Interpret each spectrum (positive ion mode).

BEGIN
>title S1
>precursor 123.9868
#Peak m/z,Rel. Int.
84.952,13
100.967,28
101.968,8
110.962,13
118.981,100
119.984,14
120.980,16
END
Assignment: Likely inorganic or metal-containing ion. Retention 0.2 min.

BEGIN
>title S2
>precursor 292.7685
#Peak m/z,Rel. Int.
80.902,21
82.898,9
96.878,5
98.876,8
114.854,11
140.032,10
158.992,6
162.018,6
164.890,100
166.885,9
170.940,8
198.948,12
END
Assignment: Likely inorganic or metal-containing ion. Retention 0.3 min.

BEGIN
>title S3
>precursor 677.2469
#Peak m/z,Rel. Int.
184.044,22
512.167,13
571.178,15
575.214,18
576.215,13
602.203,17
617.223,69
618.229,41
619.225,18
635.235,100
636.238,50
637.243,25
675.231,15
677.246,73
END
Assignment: Mass differences fit C2H2O to 635.235, C2H4O2 to 617.223. Retention 2.9 min.

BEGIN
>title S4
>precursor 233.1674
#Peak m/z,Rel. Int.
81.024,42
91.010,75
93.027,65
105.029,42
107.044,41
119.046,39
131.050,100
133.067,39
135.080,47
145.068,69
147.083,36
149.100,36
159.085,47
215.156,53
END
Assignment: Mass differences fit H2O to 215.156. Retention 3.2 min.

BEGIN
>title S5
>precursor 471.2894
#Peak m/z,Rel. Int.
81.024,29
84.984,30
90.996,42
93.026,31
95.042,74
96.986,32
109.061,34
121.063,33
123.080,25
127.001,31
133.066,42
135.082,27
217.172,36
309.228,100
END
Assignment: By mass alone: 123.080 C8H11O+. Retention 3.3 min.

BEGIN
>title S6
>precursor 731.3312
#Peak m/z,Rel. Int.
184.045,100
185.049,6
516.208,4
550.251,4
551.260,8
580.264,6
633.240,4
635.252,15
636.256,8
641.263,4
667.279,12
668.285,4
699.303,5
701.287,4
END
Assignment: Candidate ion formulas, none certain: C40H51N4O5S2+ 0.37. Retention 3.6 min.

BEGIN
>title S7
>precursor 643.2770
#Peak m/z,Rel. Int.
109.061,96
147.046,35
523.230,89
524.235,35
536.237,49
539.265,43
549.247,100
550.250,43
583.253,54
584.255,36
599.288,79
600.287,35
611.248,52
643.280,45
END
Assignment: Mass differences fit CH4O to 611.248. Retention 3.9 min.

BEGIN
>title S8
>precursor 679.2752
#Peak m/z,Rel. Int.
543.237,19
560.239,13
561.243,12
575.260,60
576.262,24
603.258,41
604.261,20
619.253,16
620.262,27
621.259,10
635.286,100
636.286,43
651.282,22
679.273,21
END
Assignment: Ion formula probably C36H40N4NaO8+. Retention 4.1 min.

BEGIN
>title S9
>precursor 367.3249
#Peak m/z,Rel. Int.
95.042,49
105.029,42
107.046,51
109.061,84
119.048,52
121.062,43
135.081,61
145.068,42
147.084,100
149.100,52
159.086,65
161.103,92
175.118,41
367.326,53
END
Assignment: By mass alone: 135.081 C9H11O+. Retention 5.0 min.

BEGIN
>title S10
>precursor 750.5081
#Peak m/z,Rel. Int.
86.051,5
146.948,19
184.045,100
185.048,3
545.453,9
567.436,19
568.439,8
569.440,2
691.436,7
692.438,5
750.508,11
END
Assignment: Ion formula probably C40H74NNaO8P+. This scan alone may not settle the call. Retention 5.5 min.

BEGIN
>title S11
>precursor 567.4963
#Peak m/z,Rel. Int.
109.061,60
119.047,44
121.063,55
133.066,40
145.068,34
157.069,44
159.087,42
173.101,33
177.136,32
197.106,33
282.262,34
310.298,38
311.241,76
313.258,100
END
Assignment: No confident match or formula. Retention 5.7 min.

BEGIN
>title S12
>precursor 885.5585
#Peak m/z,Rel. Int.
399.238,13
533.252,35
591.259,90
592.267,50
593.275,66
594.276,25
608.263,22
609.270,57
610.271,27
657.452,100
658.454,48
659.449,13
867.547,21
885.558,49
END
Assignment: Mass differences fit H2O to 867.547. Retention 6.0 min.

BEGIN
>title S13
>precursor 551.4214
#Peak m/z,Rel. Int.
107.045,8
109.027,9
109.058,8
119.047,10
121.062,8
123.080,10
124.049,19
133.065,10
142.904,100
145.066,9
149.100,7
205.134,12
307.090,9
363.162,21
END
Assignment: By mass alone: 123.080 C8H11O+. Retention 6.2 min.

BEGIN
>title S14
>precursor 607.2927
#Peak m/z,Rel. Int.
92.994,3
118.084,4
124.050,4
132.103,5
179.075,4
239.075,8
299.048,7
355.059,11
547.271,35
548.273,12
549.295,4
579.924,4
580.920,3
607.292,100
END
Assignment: Ion formula probably C36H39N4O5+. Likely class: Tetrapyrroles and derivatives. Retention 6.4 min.
Assigned peaks: m/z 124.050 C5H6N3O+ | m/z 547.271 C34H35N4O3+ (loss of C2H4O2) | m/z 607.292 C36H39N4O5+ precursor

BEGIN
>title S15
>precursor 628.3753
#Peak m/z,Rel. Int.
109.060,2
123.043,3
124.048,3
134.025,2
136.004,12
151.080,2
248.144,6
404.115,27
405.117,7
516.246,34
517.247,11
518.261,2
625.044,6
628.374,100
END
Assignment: Composition C38H50N3O5+; not identified further. This scan alone may not settle the call. Retention 7.2 min.

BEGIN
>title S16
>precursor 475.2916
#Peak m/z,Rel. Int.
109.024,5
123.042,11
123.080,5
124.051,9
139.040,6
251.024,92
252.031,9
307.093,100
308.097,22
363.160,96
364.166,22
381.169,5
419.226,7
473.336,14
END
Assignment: By mass alone: 124.051 C5H6N3O+, 123.080 C8H11O+. Retention 7.6 min.

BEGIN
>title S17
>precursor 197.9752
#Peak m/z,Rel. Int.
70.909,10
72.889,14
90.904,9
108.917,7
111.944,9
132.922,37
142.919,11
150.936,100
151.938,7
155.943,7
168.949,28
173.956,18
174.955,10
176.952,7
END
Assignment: Likely inorganic or metal-containing ion. Retention 9.7 min.

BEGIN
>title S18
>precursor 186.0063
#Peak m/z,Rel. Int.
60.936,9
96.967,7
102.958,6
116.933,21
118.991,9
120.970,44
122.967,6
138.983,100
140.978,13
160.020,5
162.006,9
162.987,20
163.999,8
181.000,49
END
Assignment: Likely inorganic or metal-containing ion. Retention 9.9 min.

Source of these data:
Organism: Pseudo-nitzschia multistriata
Mass spectrometer: impact HD
Preparation in this study: Cells dried and extracted with methanol; supernatants extracted by C18 solid phase extraction and eluted with methanol. UPLC Kinetex C18 column, Bruker Maxis Impact Q-TOF, ESI positive mode.
Sample metadata: material: cells (endometabolome)
Dataset: Pseudo-nitzschia multistriata
